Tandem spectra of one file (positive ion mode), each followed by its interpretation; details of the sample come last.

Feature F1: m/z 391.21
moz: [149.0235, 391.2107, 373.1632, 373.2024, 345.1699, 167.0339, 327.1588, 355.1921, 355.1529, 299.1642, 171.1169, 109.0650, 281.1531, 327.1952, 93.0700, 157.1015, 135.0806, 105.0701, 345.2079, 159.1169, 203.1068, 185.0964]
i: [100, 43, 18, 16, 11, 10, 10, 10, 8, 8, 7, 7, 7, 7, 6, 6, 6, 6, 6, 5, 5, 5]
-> Fragments with one fitting formula: 171.1169 C13H15+, 159.1169 C12H15+, 135.0806 C9H11O+, 109.0650 C7H9O+, 105.0701 C8H9+, 93.0700 C7H9+. Formula: undetermined. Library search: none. Retention 414 s.

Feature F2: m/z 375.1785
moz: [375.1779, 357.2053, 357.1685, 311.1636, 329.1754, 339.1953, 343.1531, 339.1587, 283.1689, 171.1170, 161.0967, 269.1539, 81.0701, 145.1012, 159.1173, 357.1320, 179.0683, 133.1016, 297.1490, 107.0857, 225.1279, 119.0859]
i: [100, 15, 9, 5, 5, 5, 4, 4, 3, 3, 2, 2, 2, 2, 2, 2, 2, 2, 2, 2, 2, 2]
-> Fragments with one fitting formula: 171.1170 C13H15+, 159.1173 C12H15+, 119.0859 C9H11+, 107.0857 C8H11+, 81.0701 C6H9+. Formula: undetermined. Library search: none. Retention 416 s.

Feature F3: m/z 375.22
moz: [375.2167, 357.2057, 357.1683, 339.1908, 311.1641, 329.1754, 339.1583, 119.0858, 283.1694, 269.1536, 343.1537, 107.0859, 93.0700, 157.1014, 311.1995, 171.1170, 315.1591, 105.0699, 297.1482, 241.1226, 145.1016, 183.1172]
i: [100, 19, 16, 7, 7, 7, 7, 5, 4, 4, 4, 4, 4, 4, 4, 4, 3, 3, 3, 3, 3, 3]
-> Fragments with one fitting formula: 171.1170 C13H15+, 119.0858 C9H11+, 107.0859 C8H11+, 105.0699 C8H9+, 93.0700 C7H9+. Formula: undetermined. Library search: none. Retention 416 s.

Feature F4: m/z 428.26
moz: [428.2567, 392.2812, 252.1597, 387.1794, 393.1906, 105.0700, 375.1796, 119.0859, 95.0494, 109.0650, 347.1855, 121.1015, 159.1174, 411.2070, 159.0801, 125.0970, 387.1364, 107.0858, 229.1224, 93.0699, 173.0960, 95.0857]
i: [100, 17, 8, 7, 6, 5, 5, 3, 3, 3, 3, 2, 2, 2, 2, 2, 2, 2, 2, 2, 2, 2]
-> Fragments with one fitting formula: 159.1174 C12H15+, 121.1015 C9H13+, 119.0859 C9H11+, 109.0650 C7H9O+, 107.0858 C8H11+, 105.0700 C8H9+, 95.0857 C7H11+, 95.0494 C6H7O+, 93.0699 C7H9+. Formula: undetermined. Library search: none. Retention 416 s.

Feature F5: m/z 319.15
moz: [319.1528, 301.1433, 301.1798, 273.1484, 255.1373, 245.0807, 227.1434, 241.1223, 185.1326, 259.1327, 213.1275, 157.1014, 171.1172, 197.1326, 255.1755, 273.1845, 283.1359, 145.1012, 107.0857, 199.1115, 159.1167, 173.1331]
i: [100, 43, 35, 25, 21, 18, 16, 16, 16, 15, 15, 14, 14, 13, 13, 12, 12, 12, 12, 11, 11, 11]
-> Fragments with one fitting formula: 173.1331 C13H17+, 159.1167 C12H15+, 107.0857 C8H11+. Formula: undetermined. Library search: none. Retention 416 s.

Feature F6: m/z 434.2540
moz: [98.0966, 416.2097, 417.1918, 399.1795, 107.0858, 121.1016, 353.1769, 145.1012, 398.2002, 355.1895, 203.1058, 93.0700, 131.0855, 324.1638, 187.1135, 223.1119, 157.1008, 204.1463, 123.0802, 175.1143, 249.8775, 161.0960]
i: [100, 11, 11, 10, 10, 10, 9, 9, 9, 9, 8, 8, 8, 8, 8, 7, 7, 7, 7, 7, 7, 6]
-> Fragments with one fitting formula: 131.0855 C10H11+, 121.1016 C9H13+, 107.0858 C8H11+, 98.0966 C6H12N+, 93.0700 C7H9+. Formula: undetermined. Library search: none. Retention 419 s.

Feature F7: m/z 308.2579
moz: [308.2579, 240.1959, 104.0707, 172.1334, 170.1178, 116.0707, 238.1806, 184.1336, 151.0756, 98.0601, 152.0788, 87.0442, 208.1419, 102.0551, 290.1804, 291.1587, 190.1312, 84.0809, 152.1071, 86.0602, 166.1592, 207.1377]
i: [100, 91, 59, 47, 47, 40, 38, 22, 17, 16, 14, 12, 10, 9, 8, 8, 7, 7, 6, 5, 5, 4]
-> Fragments with one fitting formula: 172.1334 C9H18NO2+, 170.1178 C9H16NO2+, 152.1071 C9H14NO+, 116.0707 C5H10NO2+, 104.0707 C4H10NO2+, 102.0551 C4H8NO2+, 98.0601 C5H8NO+, 87.0442 C4H7O2+, 86.0602 C4H8NO+, 84.0809 C5H10N+. Formula: undetermined. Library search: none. Retention 419 s.

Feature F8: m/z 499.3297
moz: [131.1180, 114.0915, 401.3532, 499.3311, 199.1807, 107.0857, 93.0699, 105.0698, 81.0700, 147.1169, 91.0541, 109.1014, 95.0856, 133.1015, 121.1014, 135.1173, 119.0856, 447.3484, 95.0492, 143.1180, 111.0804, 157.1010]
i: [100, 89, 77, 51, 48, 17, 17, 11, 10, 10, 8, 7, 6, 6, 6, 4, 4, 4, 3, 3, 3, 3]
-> Fragments with one fitting formula: 147.1169 C11H15+, 131.1180 C6H15N2O+, 121.1014 C9H13+, 114.0915 C6H12NO+, 109.1014 C8H13+, 107.0857 C8H11+, 105.0698 C8H9+, 95.0856 C7H11+, 93.0699 C7H9+, 91.0541 C7H7+, 81.0700 C6H9+. Formula: undetermined. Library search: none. Retention 421 s.

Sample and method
Source given for the study: environmental samples
Mass spectrometer: Q Exactive
Material: seawater dissolved organic matter
Method: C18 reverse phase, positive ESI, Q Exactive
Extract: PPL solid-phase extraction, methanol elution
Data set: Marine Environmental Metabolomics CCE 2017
